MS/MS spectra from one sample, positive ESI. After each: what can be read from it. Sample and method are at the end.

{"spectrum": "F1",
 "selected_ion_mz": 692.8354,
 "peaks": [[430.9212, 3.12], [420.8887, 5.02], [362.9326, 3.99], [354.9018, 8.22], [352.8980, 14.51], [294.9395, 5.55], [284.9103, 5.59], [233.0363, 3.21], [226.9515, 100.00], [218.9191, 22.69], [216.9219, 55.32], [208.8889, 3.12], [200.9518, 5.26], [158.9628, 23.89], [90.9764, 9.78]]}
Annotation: Reads as inorganic or metal-containing ion. Confidence 0.80. RT = 726 s

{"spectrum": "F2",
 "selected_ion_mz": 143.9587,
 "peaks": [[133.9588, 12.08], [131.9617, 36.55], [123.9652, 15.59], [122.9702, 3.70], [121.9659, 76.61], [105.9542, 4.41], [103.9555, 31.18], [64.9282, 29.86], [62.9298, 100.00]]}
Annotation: Reads as inorganic or metal-containing ion. Confidence 0.80. RT = 519 s

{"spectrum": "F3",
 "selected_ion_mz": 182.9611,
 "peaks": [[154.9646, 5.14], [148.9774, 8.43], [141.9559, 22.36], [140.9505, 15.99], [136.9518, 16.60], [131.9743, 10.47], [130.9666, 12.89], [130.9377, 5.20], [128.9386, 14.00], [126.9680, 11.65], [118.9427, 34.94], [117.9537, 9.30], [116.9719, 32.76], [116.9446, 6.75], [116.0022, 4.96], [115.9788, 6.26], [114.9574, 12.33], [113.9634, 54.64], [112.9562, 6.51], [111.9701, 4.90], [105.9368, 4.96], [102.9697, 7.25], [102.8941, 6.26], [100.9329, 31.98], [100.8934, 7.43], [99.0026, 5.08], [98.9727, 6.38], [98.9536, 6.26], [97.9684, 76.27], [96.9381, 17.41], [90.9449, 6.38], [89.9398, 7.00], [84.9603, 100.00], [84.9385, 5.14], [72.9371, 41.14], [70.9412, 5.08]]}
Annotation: Reads as inorganic or metal-containing ion. Confidence 0.80. RT = 740 s

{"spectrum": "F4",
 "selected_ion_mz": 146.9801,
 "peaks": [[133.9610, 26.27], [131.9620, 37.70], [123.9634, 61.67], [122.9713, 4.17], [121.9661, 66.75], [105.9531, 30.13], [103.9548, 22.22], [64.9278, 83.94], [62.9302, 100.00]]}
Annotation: Reads as inorganic or metal-containing ion. Confidence 0.80. RT = 522 s

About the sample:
MS platform: maXis
Run details: run type: blank; method: C18 positive ESI maXis
Study: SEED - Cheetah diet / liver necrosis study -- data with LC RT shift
